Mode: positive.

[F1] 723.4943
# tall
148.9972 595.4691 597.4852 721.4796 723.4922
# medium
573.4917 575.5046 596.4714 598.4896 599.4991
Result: Best ion formula, uncertain: C41H72O8P+. This scan alone may not settle the call. RT = 11.2 min

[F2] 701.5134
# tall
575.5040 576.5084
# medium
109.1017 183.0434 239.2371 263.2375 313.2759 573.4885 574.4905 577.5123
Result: Peaks explained: 575.5040 C37H67O4+, 573.4885 C37H65O4+, 183.0434 C12H7O2+. [M+H]+ of C39H73O8P; a weak lead is 1-palmitoyl-2-linoleoyl-glycero-3-phosphoethanol, CCCCCC=CCC=CCCCCCCCC(=O)OC(COC(=O)CCCCCCCCCCCCCCC)COP(=O)(O)OCC or something close to it. RT = 11.4 min.
Possible structures for C39H73O8P [M+H]+ (probability): 1-palmitoyl-2-linoleoyl-glycero-3-phosphoethanol, CCCCCC=CCC=CCCCCCCCC(=O)OC(COC(=O)CCCCCCCCCCCCCCC)COP(=O)(O)OCC: 55%; CCCCCC=CCC=CCCCCCCCC(=O)OCC(COP(=O)(O)OCC)OC(=O)CCCCCCCCCCCCCCC: 13%; CCCCCC=CCC=CCCCCCCCC(=O)OC(COC(=O)C(C)CCCCCCCCCCCCC)COP(=O)(O)OCC: 3%; none of these: 29%

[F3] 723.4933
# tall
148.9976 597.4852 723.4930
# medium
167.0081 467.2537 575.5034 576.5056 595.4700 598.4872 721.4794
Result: Main product ions: 467.2537 C23H41NaO6P+, 167.0081 C2H9NaO5P+. [M+Na]+ of C39H73O8P; a weak lead is CCCCCC=CCC=CCCCCCCCC(=O)OCC(COP(=O)(O)OCC)OC(=O)CCCCCCCCCCCCCCC or something close to it. RT = 11.3 min.
Possible structures for C39H73O8P [M+Na]+ (probability): 1-palmitoyl-2-linoleoyl-glycero-3-phosphoethanol, CCCCCC=CCC=CCCCCCCCC(=O)OC(COC(=O)CCCCCCCCCCCCCCC)COP(=O)(O)OCC: 30%; CCCCCC=CCC=CCCCCCCCC(=O)OCC(COP(=O)(O)OCC)OC(=O)CCCCCCCCCCCCCCC: 20%; CCCCCC=CCC=CCCCCCCCC(=O)OC(COC(=O)C(C)CCCCCCCCCCCCC)COP(=O)(O)OCC: 4%; none of these: 46%

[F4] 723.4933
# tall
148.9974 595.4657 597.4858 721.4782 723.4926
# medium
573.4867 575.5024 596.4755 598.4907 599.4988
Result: Best ion formula, uncertain: C41H72O8P+. This scan alone may not settle the call. RT = 11.2 min

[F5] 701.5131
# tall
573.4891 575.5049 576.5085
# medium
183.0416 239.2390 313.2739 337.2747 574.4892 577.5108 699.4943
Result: Assigned ions: 575.5049 C37H67O4+, 573.4891 C37H65O4+, 337.2747 C21H37O3+, 313.2739 C19H37O3+, 183.0416 C5H12O5P+. [M+H]+ of C39H73O8P; a weak lead is 1-palmitoyl-2-linoleoyl-glycero-3-phosphoethanol, CCCCCC=CCC=CCCCCCCCC(=O)OC(COC(=O)CCCCCCCCCCCCCCC)COP(=O)(O)OCC or something close to it. Class: Glycerophospholipids. RT = 11.2 min.
Possible structures for C39H73O8P [M+H]+ (probability): 1-palmitoyl-2-linoleoyl-glycero-3-phosphoethanol, CCCCCC=CCC=CCCCCCCCC(=O)OC(COC(=O)CCCCCCCCCCCCCCC)COP(=O)(O)OCC: 55%; CCCCCC=CCC=CCCCCCCCC(=O)OCC(COP(=O)(O)OCC)OC(=O)CCCCCCCCCCCCCCC: 13%; CCCCCC=CCC=CCCCCCCCC(=O)OC(COC(=O)C(C)CCCCCCCCCCCCC)COP(=O)(O)OCC: 3%; none of these: 29%

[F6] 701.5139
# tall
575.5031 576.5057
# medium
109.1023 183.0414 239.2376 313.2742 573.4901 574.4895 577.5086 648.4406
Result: [M+H]+ of C39H73O8P; a weak lead is 1-palmitoyl-2-linoleoyl-glycero-3-phosphoethanol, CCCCCC=CCC=CCCCCCCCC(=O)OC(COC(=O)CCCCCCCCCCCCCCC)COP(=O)(O)OCC or something close to it. RT = 11.4 min.
Possible structures for C39H73O8P [M+H]+ (probability): 1-palmitoyl-2-linoleoyl-glycero-3-phosphoethanol, CCCCCC=CCC=CCCCCCCCC(=O)OC(COC(=O)CCCCCCCCCCCCCCC)COP(=O)(O)OCC: 54%; CCCCCC=CCC=CCCCCCCCC(=O)OCC(COP(=O)(O)OCC)OC(=O)CCCCCCCCCCCCCCC: 13%; CCCCCC=CCC=CCCCCCCCC(=O)OC(COC(=O)C(C)CCCCCCCCCCCCC)COP(=O)(O)OCC: 3%; none of these: 30%

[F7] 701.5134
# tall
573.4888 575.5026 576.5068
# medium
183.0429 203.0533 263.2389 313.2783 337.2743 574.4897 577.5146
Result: Fragments: 575.5026 C37H67O4+, 573.4888 C37H65O4+. [M+H]+ of C39H73O8P; a weak lead is 1-palmitoyl-2-linoleoyl-glycero-3-phosphoethanol, CCCCCC=CCC=CCCCCCCCC(=O)OC(COC(=O)CCCCCCCCCCCCCCC)COP(=O)(O)OCC or something close to it. RT = 11.3 min.
Possible structures for C39H73O8P [M+H]+ (probability): 1-palmitoyl-2-linoleoyl-glycero-3-phosphoethanol, CCCCCC=CCC=CCCCCCCCC(=O)OC(COC(=O)CCCCCCCCCCCCCCC)COP(=O)(O)OCC: 54%; CCCCCC=CCC=CCCCCCCCC(=O)OCC(COP(=O)(O)OCC)OC(=O)CCCCCCCCCCCCCCC: 13%; CCCCCC=CCC=CCCCCCCCC(=O)OC(COC(=O)C(C)CCCCCCCCCCCCC)COP(=O)(O)OCC: 3%; none of these: 30%

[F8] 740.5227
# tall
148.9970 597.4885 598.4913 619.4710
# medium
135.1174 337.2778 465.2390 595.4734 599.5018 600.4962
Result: Mass differences fit C2H8NO4P to 599.5018. Peaks explained: 619.4710 C34H68O7P+, 599.5018 C39H67O4+, 597.4885 C39H65O4+, 595.4734 C39H63O4+, 135.1174 C10H15+. Best ion formula, uncertain: C41H75NO8P+. RT = 10.6 min

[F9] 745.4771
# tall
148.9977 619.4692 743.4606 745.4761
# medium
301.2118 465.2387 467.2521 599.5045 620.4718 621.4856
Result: Ion C41H71NaO8P+, likely [M+Na]+ of C41H71O8P; structure open. This scan alone may not settle the call. RT = 11.2 min.
Possible structures for C41H71O8P [M+Na]+ (probability): CCC=CCC=CCC=CCCCCCCCC(=O)OC(COC(=O)CCCCCCCC=CCC=CCCCCC)COP(=O)(O)OCC: 30%; none of these: 70%

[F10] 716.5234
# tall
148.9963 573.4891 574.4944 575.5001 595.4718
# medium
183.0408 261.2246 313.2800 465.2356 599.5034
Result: Best ion formula, uncertain: C39H75NO8P+. RT = 10.5 min

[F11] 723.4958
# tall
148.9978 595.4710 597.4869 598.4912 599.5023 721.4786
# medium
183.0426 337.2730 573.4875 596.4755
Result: [M+Na]+ of C39H73O8P; a weak lead is CCCCCC=CCC=CCCCCCCCC(=O)OCC(COP(=O)(O)OCC)OC(=O)CCCCCCCCCCCCCCC or something close to it. Another ion of the same compound would help confirm this. RT = 10.5 min

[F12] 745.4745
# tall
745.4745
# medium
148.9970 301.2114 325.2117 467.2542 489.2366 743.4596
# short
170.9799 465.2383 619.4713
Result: Best ion formula, uncertain: C41H71NaO8P+. This scan alone may not settle the call. RT = 11.7 min.
Possible structures for C41H71O8P [M+Na]+ (probability): CCC=CCC=CCC=CCCCCCCCC(=O)OC(COC(=O)CCCCCCCC=CCC=CCCCCC)COP(=O)(O)OCC: 26%; none of these: 74%

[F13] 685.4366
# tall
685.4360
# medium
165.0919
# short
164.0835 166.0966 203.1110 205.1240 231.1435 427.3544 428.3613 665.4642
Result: Best ion formula, uncertain: C42H63NaO4P+. Another ion of the same compound would help confirm this. RT = 11.8 min

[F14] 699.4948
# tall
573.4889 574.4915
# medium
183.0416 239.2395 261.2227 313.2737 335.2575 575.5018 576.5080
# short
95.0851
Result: Assigned ions: 575.5018 C37H67O4+, 573.4889 C37H65O4+, 313.2737 C19H37O3+. [M+H]+ of C39H71O8P; a weak lead is CCC=CCC=CCC=CCCCCCCCC(=O)OC(COC(=O)CCCCCCCCCCCCCCC)COP(=O)(O)OCC or something close to it. RT = 10.6 min.
Possible structures for C39H71O8P [M+H]+ (probability): CCC=CCC=CCC=CCCCCCCCC(=O)OC(COC(=O)CCCCCCCCCCCCCCC)COP(=O)(O)OCC: 68%; CCC=CCC=CCC=CCCCCCCCC(=O)OCC(COP(=O)(O)OCC)OC(=O)CCCCCCCCCCCCCCC (in silico): 4%; none of these: 28%

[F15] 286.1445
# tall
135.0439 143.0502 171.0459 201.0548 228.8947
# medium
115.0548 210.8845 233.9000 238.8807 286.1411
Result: Best ion formula, uncertain: C17H20NO3+. This scan alone may not settle the call. RT = 11.0 min

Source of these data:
Acquired on: maXis
Run type: blank
Method: C18 RP-UHPLC positive maXis
Project: GFOP - Food - Plate16 fruit/veg
